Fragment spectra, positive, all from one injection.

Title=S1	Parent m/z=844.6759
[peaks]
184.0733 [128] "C5H15NO4P+"
550.5540 [159] "C36H72NO2+"
568.5645 [490] "C36H74NO3+"
577.5121 [19]
659.5944 [36] "C43H79O4+"
730.6165 [354]
786.5742 [19]
786.6287 [16]
810.5727 [397]
827.5969 [18]
844.6750 [999] "C48H95NO8P+ precursor"
$$$$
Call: C48H95NO8P+; most likely C48H94NO8P as [M+H]+. No structure assigned. Class: Glycerophospholipids. Retention time: 5.8 min.

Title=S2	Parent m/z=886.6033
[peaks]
264.2714 [46]
457.2054 [49]
574.5505 [154]
592.5661 [164]
626.5789 [76]
652.5399 [59] "C35H74NO9+"
701.5486 [135]
739.4564 [177]
754.6173 [999]
772.6275 [392]
788.6404 [230] "C46H87NNaO7+ loss of H2O4S"
806.6605 [46]
826.4845 [316]
852.5873 [426]
$$$$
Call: Likely the lipid SHexCer 40:1;O2 (C46H89NO11S, [M+Na]+). Retention time: 6.0 min.

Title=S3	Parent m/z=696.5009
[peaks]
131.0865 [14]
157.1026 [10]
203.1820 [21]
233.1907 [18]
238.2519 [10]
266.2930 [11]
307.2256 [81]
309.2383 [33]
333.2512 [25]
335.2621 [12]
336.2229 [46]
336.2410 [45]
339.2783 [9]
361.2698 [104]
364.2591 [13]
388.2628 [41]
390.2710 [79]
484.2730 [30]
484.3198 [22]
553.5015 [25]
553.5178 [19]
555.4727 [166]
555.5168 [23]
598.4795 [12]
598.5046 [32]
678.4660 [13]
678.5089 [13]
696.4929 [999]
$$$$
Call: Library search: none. No confident formula. By mass alone: 157.1026 C12H13+, 131.0865 C10H11+. Retention time: 6.1 min.

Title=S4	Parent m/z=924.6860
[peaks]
264.2688 [52] "C18H34N+"
612.6042 [78] "C37H78N3O3+"
630.6160 [230]
648.6260 [55]
792.6669 [999]
810.6783 [402]
872.6232 [38]
890.6332 [612]
907.6564 [40]
$$$$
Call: Best ion formula, uncertain: C48H98N3O11S+. This ion alone may not settle the call. Retention time: 6.7 min.

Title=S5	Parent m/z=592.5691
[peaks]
252.2693 [76] "C17H34N+"
264.2685 [420] "C18H34N+"
282.2801 [48] "C18H36NO+"
328.3200 [18] "C20H42NO2+"
562.5573 [99] "C37H72NO2+ loss of CH2O"
574.4949 [13]
574.5557 [251] "C38H72NO2+ loss of H2O"
592.5637 [999] "C38H74NO3+ precursor"
$$$$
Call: Tentatively the lipid Cer 38:2;O2 (C38H73NO3, [M+H]+). Retention time: 7.3 min.

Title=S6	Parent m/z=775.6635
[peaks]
184.0746 [308] "C5H15NO4P+"
185.0780 [52]
577.5797 [36]
594.5807 [133] "C38H76NO3+"
595.5848 [666] "C42H75O+"
612.5922 [170]
613.5958 [999] "C42H77O2+"
740.6323 [35]
$$$$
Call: Likely the lipid SM 39:0;O2 (C44H91N2O6P, [M+H]+). Retention time: 7.5 min.

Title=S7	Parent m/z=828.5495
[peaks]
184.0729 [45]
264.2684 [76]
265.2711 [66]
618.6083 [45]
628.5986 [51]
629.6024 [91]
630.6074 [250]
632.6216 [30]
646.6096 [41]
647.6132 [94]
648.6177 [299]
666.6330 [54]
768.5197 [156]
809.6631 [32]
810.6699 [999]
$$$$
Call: Best ion formula, uncertain: C48H79NO8P+. Some main peaks are unassigned, so the spectrum may be mixed. Retention time: 7.8 min.

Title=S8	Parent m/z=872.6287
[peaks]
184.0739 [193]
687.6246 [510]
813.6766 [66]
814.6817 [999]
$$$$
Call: Composition C48H91NO10P+; not identified further. Retention time: 8.0 min.

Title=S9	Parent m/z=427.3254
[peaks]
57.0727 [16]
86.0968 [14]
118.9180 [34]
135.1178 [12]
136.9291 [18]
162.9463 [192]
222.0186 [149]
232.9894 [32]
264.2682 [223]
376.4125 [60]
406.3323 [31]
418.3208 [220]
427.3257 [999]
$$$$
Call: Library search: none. No confident formula. By mass alone: 135.1178 C10H15+, 86.0968 C5H12N+. Retention time: 8.5 min.

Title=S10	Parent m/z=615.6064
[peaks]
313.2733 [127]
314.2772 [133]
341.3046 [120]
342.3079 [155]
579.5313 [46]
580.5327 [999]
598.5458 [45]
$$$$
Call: Composition C42H79O2+; not identified further. This ion alone may not settle the call. Some main peaks are unassigned, so the spectrum may be mixed. Retention time: 8.5 min.

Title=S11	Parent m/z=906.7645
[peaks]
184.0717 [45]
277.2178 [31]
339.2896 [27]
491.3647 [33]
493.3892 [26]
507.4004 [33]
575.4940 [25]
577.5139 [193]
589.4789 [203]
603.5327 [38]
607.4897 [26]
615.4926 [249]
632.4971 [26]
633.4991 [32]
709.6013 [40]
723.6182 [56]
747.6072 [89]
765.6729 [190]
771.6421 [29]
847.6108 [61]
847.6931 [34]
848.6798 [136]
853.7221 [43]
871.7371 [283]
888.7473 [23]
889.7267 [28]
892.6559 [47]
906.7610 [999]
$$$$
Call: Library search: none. No confident formula. Mass differences fit H2O + NH3 to 871.7371, C3H9N to 847.6931. Retention time: 8.9 min.

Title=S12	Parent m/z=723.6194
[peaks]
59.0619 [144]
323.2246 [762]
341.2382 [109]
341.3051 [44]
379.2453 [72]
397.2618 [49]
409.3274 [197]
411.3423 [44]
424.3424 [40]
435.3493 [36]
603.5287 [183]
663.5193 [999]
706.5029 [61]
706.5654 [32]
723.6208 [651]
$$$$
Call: Best ion formula, uncertain: C43H83N2O6+. This ion alone may not settle the call. Retention time: 9.0 min.

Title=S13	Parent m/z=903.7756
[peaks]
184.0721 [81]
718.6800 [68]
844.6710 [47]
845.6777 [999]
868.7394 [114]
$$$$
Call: Best ion formula, uncertain: C55H103N2O7+. This ion alone may not settle the call. Some main peaks are unassigned, so the spectrum may be mixed. Retention time: 9.1 min.

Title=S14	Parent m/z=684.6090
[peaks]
85.0989 [14]
267.2770 [14]
341.3079 [97]
383.3163 [456] "C23H43O4+"
411.3462 [292] "C25H47O4+"
551.5112 [82]
579.5279 [240]
607.5554 [145]
667.6053 [64]
680.6146 [35]
684.6168 [999] "C41H82NO6+ precursor"
$$$$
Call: Best ion formula, uncertain: C41H82NO6+. Class: Glycerolipids. This scan alone may not settle the call. Retention time: 9.3 min.

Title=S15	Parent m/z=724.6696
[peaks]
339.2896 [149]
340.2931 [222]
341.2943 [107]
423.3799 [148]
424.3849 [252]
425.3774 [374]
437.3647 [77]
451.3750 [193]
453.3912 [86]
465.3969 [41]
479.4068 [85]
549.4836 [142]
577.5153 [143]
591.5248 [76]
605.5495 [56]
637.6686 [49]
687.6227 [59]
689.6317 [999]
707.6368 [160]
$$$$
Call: Best ion formula, uncertain: C45H88NO5+. What was isolated is the M+2 isotope of that ion. Retention time: 9.4 min.

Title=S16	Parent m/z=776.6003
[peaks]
263.2352 [48]
339.2888 [74] "C21H39O3+"
385.2689 [41]
477.3926 [729] "C30H53O4+"
479.4072 [999] "C30H55O4+"
491.4068 [272]
503.4053 [153]
505.4188 [370]
517.4265 [50] "C33H57O4+"
519.4352 [63]
521.4556 [243] "C33H61O4+"
531.4362 [47]
533.4538 [45] "C34H61O4+"
545.4612 [43] "C35H61O4+"
547.4703 [32]
559.4692 [73] "C36H63O4+"
561.4803 [107]
573.4830 [249]
575.5023 [282] "C37H67O4+"
587.5030 [319] "C38H67O4+"
589.5175 [53] "C38H69O4+"
601.5178 [702] "C39H69O4+"
603.5347 [119] "C39H71O4+"
661.6085 [241]
759.6476 [169]
$$$$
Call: Best ion formula, uncertain: C46H82NO8+. Retention time: 9.5 min.

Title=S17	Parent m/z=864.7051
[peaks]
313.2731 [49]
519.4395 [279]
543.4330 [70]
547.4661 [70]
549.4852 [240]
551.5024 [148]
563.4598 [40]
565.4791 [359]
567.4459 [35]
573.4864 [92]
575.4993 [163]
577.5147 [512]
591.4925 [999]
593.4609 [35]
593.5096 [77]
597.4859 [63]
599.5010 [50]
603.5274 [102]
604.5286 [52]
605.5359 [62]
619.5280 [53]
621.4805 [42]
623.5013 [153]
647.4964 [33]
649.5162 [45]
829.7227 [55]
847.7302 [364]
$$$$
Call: Composition C55H94NO6+; not identified further. This scan alone may not settle the call. Retention time: 9.6 min.

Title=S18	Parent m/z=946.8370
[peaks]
184.0736 [96]
337.2750 [58] "C21H37O3+"
339.2865 [148]
463.3862 [65]
491.3724 [375] "C30H51O5+"
501.3912 [66] "C32H53O4+"
503.4092 [73] "C32H55O4+"
507.3705 [170] "C30H51O6+"
519.3898 [52]
547.3975 [60]
575.4948 [54]
599.5035 [202]
601.5164 [322] "C39H69O4+"
603.5321 [465] "C39H71O4+"
615.4984 [184]
629.5495 [361] "C41H73O4+"
631.5662 [269] "C41H75O4+"
645.5446 [57] "C41H73O5+"
647.5604 [321] "C41H75O5+"
770.6204 [148]
770.6505 [73]
783.6387 [60]
801.6836 [127] "C50H91NO6+•"
887.7195 [78]
887.7472 [58]
888.7302 [999]
911.8023 [972] "C59H107O6+ loss of H2O + NH3"
929.8164 [390] "C59H109O7+ loss of NH3"
$$$$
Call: Composition C59H112NO7+; not identified further. Retention time: 9.7 min.

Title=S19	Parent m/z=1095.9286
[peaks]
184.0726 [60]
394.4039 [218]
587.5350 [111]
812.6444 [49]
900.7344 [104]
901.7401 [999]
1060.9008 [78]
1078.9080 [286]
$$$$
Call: Best ion formula, uncertain: C65H126N2O8P+. Retention time: 9.7 min.

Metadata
Species: Mus musculus
Treatment: high-fat diet (54% kcal lard)
Material: sciatic nerve
Time: 36 weeks of age
Strain: BL6 (C57BL/6J)
Method: QTOF positive mode
Genotype: db/+ heterozygote
Dataset: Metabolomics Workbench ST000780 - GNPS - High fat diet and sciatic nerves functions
